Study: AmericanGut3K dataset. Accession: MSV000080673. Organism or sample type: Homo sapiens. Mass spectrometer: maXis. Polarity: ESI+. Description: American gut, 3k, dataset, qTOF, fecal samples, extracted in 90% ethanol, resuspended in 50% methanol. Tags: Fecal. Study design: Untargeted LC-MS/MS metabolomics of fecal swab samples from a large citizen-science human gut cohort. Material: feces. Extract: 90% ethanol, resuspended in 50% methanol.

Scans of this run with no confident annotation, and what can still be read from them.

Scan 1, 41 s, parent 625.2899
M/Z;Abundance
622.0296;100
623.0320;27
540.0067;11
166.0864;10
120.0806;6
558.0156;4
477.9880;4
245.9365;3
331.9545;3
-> Fragments with one fitting formula: 166.0864 C9H12NO2+, 120.0806 C8H10N+.

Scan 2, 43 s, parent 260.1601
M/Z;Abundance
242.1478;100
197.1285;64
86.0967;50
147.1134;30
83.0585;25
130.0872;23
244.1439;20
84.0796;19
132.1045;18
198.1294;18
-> The ion is C11H22N3O4+.

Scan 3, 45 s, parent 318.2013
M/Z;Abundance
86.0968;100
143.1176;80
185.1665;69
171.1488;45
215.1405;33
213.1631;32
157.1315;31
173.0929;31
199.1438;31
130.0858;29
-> Fragments with one fitting formula: 143.1176 C7H15N2O+, 86.0968 C5H12N+.

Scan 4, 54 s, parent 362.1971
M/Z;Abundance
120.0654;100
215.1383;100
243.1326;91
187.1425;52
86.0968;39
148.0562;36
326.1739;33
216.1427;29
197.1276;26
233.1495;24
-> Fragments with one fitting formula: 120.0654 C4H10NO3+, 86.0968 C5H12N+.

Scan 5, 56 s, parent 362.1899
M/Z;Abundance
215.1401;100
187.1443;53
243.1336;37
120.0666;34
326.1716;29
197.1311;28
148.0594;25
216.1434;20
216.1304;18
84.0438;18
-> Fragments with one fitting formula: 84.0438 C4H6NO+.

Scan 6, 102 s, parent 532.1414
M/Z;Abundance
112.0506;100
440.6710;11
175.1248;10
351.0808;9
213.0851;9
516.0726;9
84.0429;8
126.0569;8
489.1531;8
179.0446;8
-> Fragments with one fitting formula: 112.0506 C4H6N3O+. Formula candidates: C17H28N5NaO11P+ 0.08.

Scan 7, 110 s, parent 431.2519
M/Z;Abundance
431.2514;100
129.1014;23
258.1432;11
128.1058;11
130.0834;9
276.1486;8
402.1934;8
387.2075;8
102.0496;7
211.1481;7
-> No annotation.

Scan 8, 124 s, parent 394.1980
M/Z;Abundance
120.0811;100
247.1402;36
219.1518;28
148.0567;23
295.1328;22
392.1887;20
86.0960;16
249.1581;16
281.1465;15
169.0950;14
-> Tentative composition C19H28N3O6+. (p = 0.59).
Annotated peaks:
- 120.0811 C8H10N+
- 86.0960 C5H12N+

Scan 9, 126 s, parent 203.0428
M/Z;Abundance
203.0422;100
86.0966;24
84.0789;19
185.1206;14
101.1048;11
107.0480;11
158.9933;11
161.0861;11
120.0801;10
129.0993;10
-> The ion is C8H8N2NaO3+. This ion alone may not settle the call.

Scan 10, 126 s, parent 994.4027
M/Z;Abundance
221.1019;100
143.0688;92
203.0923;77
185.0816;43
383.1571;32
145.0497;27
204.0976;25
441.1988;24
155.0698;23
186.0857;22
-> Fragments with one fitting formula: 145.0497 C6H9O4+.

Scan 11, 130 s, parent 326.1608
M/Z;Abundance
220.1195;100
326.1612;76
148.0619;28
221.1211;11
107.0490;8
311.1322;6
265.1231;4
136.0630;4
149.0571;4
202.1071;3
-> Fragments with one fitting formula: 148.0619 C6H6N5+, 107.0490 C7H7O+. Formula candidates: C17H28NOS2+ 0.08.

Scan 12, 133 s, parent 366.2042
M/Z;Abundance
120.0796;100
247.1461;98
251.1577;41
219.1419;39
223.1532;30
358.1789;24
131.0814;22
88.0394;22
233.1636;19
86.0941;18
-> Tentative composition C18H28N3O5+. This scan alone may not settle the call.

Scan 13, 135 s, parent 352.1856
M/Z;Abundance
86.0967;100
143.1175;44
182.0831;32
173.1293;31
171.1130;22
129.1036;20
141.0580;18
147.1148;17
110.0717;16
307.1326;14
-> Tentative composition C15H27N3NaO5+. This ion alone may not settle the call. (p = 0.52).
Annotated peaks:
- 182.0831 C12H10N2+•
- 171.1130 C8H15N2O2+
- 143.1175 C7H15N2O+
- 141.0580 C10H7N+•
- 110.0717 C5H8N3+
- 86.0967 C5H12N+

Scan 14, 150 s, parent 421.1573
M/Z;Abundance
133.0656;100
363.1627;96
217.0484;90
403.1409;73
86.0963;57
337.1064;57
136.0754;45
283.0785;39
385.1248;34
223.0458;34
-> Fragments with one fitting formula: 136.0754 C8H10NO+, 86.0963 C5H12N+.

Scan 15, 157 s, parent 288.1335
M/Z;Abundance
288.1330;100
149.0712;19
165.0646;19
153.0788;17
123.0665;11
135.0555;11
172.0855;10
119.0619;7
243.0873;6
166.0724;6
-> Fragments with one fitting formula: 166.0724 C6H8N5O+, 123.0665 C5H7N4+.

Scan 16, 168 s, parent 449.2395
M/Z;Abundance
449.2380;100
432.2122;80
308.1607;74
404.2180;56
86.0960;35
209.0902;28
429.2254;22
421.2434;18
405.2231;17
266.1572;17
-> Tentative composition C22H33N4O6+. (p = 0.83).
Annotated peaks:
- 449.2380 precursor
- 432.2122 C22H30N3O6+ (loss of NH3)
- 421.2434 C21H33N4O5+ (loss of CO)
- 404.2180 C21H30N3O5+ (loss of CH3NO)
- 308.1607 C15H22N3O4+
- 86.0960 C5H12N+

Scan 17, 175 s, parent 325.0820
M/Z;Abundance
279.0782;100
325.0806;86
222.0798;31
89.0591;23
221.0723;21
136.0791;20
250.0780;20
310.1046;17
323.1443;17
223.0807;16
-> Fragments with one fitting formula: 89.0591 C4H9O2+. Formula candidates: C12H18N2NaO5S+ 0.09.

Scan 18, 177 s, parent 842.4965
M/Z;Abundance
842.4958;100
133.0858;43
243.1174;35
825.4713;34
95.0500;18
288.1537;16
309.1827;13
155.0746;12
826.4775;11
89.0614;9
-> Tentative composition C36H76NO20+. This ion alone may not settle the call.

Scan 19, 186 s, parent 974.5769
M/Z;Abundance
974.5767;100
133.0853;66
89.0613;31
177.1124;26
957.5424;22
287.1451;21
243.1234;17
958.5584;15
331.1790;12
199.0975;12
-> No confident match or formula.

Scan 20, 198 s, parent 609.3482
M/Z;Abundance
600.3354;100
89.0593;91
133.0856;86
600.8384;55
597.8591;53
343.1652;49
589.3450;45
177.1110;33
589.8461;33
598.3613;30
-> Fragments with one fitting formula: 89.0593 C4H9O2+.

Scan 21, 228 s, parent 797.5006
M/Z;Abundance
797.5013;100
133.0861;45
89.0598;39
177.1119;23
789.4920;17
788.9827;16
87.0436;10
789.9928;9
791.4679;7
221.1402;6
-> Fragments with one fitting formula: 89.0598 C4H9O2+, 87.0436 C4H7O2+.

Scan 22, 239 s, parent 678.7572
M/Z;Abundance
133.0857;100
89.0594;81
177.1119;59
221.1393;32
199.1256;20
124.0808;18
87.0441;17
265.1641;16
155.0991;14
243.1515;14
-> Fragments with one fitting formula: 89.0594 C4H9O2+, 87.0441 C4H7O2+.

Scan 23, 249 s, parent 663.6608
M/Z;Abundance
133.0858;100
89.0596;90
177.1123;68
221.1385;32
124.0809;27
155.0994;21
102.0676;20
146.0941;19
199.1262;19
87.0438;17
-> Fragments with one fitting formula: 89.0596 C4H9O2+, 87.0438 C4H7O2+.

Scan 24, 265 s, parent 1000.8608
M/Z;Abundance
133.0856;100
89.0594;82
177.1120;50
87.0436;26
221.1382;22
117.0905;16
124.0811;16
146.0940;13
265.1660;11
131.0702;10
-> Fragments with one fitting formula: 131.0702 C6H11O3+, 89.0594 C4H9O2+, 87.0436 C4H7O2+.

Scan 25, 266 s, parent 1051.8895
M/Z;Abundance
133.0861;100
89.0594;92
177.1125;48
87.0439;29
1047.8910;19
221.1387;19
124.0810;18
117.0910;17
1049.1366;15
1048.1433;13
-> Fragments with one fitting formula: 117.0910 C6H13O2+, 89.0594 C4H9O2+, 87.0439 C4H7O2+.

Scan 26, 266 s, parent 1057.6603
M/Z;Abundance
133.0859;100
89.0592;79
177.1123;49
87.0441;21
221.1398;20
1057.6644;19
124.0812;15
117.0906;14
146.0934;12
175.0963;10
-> Fragments with one fitting formula: 89.0592 C4H9O2+, 87.0441 C4H7O2+.

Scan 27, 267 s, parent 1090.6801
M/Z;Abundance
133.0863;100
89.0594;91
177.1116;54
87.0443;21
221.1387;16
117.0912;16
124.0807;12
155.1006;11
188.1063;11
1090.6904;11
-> Fragments with one fitting formula: 117.0912 C6H13O2+, 89.0594 C4H9O2+, 87.0443 C4H7O2+.

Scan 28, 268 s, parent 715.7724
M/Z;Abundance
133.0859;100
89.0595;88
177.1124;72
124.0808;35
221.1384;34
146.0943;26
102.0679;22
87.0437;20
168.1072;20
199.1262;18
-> Fragments with one fitting formula: 89.0595 C4H9O2+, 87.0437 C4H7O2+.

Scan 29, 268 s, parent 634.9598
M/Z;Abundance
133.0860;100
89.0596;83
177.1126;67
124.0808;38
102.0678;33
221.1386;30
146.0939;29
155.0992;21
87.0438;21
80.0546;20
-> Fragments with one fitting formula: 89.0596 C4H9O2+, 87.0438 C4H7O2+.

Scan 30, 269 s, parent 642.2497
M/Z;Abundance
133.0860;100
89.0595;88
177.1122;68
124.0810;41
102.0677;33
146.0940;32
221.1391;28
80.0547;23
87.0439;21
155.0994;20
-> Fragments with one fitting formula: 89.0595 C4H9O2+, 87.0439 C4H7O2+.

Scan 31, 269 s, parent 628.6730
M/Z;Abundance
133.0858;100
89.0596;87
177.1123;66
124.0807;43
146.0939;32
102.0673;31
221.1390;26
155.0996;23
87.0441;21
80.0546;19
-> Fragments with one fitting formula: 89.0596 C4H9O2+, 87.0441 C4H7O2+.

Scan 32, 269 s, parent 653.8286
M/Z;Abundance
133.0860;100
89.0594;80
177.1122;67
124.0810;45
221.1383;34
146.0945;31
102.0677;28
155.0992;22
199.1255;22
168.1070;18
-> Fragments with one fitting formula: 89.0594 C4H9O2+.

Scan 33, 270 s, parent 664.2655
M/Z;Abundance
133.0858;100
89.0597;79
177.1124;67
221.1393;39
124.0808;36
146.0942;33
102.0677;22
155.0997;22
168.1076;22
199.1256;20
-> Fragments with one fitting formula: 89.0597 C4H9O2+.

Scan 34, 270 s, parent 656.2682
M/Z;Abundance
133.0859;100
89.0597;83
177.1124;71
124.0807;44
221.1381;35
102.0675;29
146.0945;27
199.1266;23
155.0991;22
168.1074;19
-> Fragments with one fitting formula: 89.0597 C4H9O2+.
